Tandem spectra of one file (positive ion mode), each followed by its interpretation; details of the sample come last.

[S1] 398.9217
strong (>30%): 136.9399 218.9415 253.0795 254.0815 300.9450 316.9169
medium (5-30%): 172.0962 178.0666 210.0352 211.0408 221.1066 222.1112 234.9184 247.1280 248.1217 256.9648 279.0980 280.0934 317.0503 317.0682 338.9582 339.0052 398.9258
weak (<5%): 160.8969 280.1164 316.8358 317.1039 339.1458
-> Reads as inorganic or metal-containing ion. This scan alone may not settle the call. Confidence 0.78. Elutes at 27 s.

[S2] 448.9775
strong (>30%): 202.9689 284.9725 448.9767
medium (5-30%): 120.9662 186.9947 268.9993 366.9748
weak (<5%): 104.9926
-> Reads as inorganic or metal-containing ion. Confidence 0.80. Elutes at 24 s.

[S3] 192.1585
strong (>30%): 174.1484 192.1577
medium (5-30%): 98.0966 116.1121 156.1377
weak (<5%): 55.0572 59.0543 70.0634 110.0592 134.0999 134.1130
-> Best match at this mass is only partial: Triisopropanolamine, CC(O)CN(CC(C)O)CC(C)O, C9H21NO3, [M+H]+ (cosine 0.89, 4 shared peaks). Tentative formulas, best first: C9H22NO3+ 0.89. Top candidate: [M+H]+ of C9H21NO3. Under C9H22NO3+: assigned ions: 174.1484 C9H20NO2+, 156.1377 C9H18NO+, 98.0966 C6H12N+. Mass differences fit H2O to 174.1484, 2 H2O to 156.1377. Elutes at 31 s.

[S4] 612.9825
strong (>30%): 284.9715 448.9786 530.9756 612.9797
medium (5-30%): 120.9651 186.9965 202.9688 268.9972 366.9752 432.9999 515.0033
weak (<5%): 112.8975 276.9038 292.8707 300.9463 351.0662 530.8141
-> Reads as inorganic or metal-containing ion. Confidence 0.80. Elutes at 25 s.

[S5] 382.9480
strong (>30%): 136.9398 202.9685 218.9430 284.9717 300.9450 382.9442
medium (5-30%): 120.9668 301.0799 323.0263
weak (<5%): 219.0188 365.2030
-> Reads as inorganic or metal-containing ion. Confidence 0.80. Elutes at 27 s.

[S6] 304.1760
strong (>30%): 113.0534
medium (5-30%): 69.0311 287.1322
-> Best ion formula, uncertain: C14H26NO6+. Much of the strong signal is not assigned to this ion. Elutes at 13 s.

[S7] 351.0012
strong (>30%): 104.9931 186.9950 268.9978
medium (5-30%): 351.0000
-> Probably not a sample metabolite as such: salt cluster ion, C8H12O8Na5+. Confidence 0.88. Elutes at 23 s.

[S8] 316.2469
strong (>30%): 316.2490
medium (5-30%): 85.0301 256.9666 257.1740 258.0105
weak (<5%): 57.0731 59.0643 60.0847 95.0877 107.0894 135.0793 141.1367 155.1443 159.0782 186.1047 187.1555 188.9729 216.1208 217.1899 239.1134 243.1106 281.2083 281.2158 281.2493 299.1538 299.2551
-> Composition C17H34NO4+; not identified further. This scan alone may not settle the call. Elutes at 31 s.

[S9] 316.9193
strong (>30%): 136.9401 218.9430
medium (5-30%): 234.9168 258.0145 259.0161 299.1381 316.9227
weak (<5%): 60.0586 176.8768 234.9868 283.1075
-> Probably not a sample metabolite as such: salt cluster ion, C4H9O8PNaK2+. Confidence 0.97. Elutes at 26 s.

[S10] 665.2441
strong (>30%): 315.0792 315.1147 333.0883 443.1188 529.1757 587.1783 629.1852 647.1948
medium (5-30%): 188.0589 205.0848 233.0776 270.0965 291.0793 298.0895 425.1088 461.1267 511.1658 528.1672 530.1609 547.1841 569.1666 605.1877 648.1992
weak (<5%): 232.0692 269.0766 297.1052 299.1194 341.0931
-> Best ion formula, uncertain: C30H42NaO15+. This scan alone may not settle the call. Confidence 0.68. Elutes at 22 s.
Peak formulas, by exact mass: 605.1877 C27H34NaO14+ loss of C3H8O; 529.1757 C27H29O11+; 269.0766 C14H14NaO4+; 233.0776 C11H14NaO4+

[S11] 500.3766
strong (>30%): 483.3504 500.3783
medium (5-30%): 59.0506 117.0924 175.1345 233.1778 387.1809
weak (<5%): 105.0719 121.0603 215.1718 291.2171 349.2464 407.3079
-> Tentatively PPG (8), CC(O)COC(C)COC(C)COC(C)COC(C)COC(C)COC(C)COC(C)CO or a related isomer (C24H50O9, [M+NH4]+). Confidence 0.66. Elutes at 32 s.
Peak formulas, by exact mass: 500.3783 C24H54NO9+ (precursor); 483.3504 C24H51O9+ loss of NH3; 175.1345 C9H19O3+; 117.0924 C6H13O2+; 59.0506 C3H7O+
Candidates for C24H50O9 [M+NH4]+, with the chance of each: PPG (8), CC(O)COC(C)COC(C)COC(C)COC(C)COC(C)COC(C)COC(C)CO (19%); CC(O)COC(C)COC(C)COC(C)COCC(C)OCC(C)OCC(C)OCC(C)O (7%); OCCCOCCCOCCCOCCCOCCCOCCCOCCCOCCCO (6%); other (68%)

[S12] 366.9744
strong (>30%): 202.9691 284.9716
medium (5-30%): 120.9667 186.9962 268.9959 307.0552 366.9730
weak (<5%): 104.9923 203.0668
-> Reads as inorganic or metal-containing ion. Confidence 0.80. Elutes at 27 s.

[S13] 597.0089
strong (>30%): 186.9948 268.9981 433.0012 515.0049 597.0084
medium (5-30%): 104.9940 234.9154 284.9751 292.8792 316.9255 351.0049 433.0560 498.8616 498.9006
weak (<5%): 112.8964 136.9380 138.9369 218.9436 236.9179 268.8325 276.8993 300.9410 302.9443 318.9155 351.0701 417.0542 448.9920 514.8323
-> Probably not a sample metabolite as such: salt cluster ion, C14H21O14Na8+. Confidence 0.87. Elutes at 24 s.

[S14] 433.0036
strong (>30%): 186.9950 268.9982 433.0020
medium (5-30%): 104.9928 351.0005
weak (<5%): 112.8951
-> Probably not a sample metabolite as such: salt cluster ion, C10H15O10Na6+. Confidence 0.83. Elutes at 23 s.

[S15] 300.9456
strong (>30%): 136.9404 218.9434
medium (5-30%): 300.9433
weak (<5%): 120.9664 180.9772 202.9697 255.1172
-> Reads as inorganic or metal-containing ion. Confidence 0.80. Elutes at 26 s.

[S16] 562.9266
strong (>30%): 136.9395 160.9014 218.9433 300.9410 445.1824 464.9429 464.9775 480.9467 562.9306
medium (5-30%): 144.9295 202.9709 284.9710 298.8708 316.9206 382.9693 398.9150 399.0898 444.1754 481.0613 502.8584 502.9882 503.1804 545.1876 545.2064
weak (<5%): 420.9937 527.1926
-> Reads as inorganic or metal-containing ion. This scan alone may not settle the call. Confidence 0.78. Elutes at 27 s.

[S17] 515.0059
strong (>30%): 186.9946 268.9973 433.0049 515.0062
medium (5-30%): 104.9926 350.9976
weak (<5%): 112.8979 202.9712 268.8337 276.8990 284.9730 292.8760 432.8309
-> Probably not a sample metabolite as such: salt cluster ion, C12H18O12Na7+. Confidence 0.92. Elutes at 24 s.

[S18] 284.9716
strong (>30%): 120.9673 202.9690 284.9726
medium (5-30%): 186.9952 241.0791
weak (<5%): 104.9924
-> Reads as inorganic or metal-containing ion. Confidence 0.80. Elutes at 26 s.

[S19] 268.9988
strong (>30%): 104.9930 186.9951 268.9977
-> Probably not a sample metabolite as such: salt cluster ion, C6H9O6Na4+. Confidence 0.97. Elutes at 23 s.

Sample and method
Organism: Homo sapiens
Clinical group: bipolar disorder (type I)
Method: positive mode QTOF
Material: fasted plasma
Dataset: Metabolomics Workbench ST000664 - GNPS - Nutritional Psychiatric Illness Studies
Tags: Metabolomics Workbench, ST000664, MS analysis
